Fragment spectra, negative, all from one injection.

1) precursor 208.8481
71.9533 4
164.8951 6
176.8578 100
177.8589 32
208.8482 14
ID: Likely inorganic or metal-containing ion. Retention time: 27.5 min. Collision energy 21.5.

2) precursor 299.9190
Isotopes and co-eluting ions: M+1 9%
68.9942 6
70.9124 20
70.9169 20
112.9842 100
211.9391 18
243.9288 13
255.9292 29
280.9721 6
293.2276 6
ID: Likely inorganic or metal-containing ion. Retention time: 27.5 min. Collision energy 21.5.

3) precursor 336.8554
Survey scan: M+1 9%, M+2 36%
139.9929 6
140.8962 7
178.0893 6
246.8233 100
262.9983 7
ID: Likely inorganic or metal-containing ion. Retention time: 27.5 min. Collision energy 21.5.

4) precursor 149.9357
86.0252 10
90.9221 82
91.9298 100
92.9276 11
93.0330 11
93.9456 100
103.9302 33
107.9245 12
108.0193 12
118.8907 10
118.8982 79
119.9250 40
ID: Likely inorganic or metal-containing ion. Retention time: 27.5 min. Collision energy 21.5.

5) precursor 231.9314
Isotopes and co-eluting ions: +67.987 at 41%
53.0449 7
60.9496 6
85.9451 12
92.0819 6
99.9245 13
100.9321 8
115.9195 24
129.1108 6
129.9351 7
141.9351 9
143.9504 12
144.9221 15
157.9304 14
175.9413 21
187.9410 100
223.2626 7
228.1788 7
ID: Likely inorganic or metal-containing ion. Retention time: 27.5 min. Collision energy 21.5.

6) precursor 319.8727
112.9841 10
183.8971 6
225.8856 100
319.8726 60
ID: Likely inorganic or metal-containing ion. Retention time: 27.5 min. Collision energy 21.5.

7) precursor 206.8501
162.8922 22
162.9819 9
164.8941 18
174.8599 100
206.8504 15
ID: Likely inorganic or metal-containing ion. The spectrum may be mixed. Retention time: 27.5 min. Collision energy 21.5.

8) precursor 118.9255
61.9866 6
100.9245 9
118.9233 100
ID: Likely inorganic or metal-containing ion. This scan alone may not settle the call. The spectrum may be mixed. Retention time: 27.5 min. Collision energy 21.5.

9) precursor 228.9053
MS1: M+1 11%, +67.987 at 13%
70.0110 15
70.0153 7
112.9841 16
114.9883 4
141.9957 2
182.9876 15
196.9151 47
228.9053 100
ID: Likely inorganic or metal-containing ion. Retention time: 27.5 min. Collision energy 21.5.

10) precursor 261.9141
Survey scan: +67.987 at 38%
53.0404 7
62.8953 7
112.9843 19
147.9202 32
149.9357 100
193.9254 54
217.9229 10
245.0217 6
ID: Likely inorganic or metal-containing ion. Retention time: 27.5 min. Collision energy 21.5.

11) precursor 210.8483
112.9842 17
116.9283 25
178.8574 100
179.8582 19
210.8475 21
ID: Likely inorganic or metal-containing ion. The spectrum may be mixed. Retention time: 27.5 min. Collision energy 21.5.

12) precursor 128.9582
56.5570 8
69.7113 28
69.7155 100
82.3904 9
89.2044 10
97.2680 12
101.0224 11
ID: Likely inorganic or metal-containing ion. This scan alone may not settle the call. The spectrum may be mixed. Retention time: 27.5 min. Collision energy 21.5.

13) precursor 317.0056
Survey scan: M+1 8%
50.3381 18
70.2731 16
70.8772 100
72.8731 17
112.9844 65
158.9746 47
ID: Likely inorganic or metal-containing ion. Retention time: 27.5 min. Collision energy 21.5.

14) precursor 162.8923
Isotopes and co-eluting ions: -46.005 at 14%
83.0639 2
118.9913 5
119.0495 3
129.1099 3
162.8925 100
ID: Likely inorganic or metal-containing ion. This scan alone may not settle the call. Retention time: 27.5 min. Collision energy 21.5.

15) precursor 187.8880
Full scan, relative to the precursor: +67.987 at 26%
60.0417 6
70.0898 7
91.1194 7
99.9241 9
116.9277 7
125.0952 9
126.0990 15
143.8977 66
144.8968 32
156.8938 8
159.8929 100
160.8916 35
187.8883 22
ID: Likely inorganic or metal-containing ion. Retention time: 27.5 min. Collision energy 21.5.

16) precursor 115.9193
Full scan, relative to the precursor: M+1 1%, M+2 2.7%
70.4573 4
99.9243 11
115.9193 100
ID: Likely inorganic or metal-containing ion. This scan alone may not settle the call. Retention time: 27.6 min. Collision energy 21.5.

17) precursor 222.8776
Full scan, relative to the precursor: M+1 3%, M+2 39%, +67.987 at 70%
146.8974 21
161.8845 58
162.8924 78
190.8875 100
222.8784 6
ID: Likely inorganic or metal-containing ion. Retention time: 27.6 min. Collision energy 21.5.

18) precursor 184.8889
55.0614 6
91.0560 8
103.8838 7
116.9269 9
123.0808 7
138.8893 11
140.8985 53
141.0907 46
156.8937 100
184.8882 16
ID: Neutral losses: CO to 156.8937, CO2 to 140.8985. The spectrum may be mixed. Retention time: 27.6 min. Collision energy 21.5.

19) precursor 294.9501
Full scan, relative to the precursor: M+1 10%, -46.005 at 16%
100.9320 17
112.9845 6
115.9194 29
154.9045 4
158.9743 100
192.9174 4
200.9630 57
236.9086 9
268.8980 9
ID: Likely inorganic or metal-containing ion. Retention time: 27.6 min. Collision energy 21.5.

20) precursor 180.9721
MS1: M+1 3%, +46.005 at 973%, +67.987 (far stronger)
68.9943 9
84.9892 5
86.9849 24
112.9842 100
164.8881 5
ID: Likely inorganic or metal-containing ion. Retention time: 27.6 min. Collision energy 21.5.

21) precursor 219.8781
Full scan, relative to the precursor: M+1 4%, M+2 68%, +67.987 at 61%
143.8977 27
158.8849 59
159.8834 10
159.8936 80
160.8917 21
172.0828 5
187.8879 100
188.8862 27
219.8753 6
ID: Likely inorganic or metal-containing ion. Retention time: 27.6 min. Collision energy 21.5.

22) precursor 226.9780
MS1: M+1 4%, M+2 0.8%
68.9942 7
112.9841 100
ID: Likely inorganic or metal-containing ion. This scan alone may not settle the call. Retention time: 27.6 min. Collision energy 21.5.

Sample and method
Source: Solanum lycopersicum
MS platform: Thermo Q Exactive Plus Orbitrap
Preparation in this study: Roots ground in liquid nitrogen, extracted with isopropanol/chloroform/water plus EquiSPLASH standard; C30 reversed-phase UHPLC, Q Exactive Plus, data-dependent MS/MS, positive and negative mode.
Sample metadata: treatment: hypoxia (48 h waterlogging); extract: isopropanol/chloroform/methanol lipid extraction; strain: Moneymaker; material: roots; method: C30 reversed phase, negative mode
Study: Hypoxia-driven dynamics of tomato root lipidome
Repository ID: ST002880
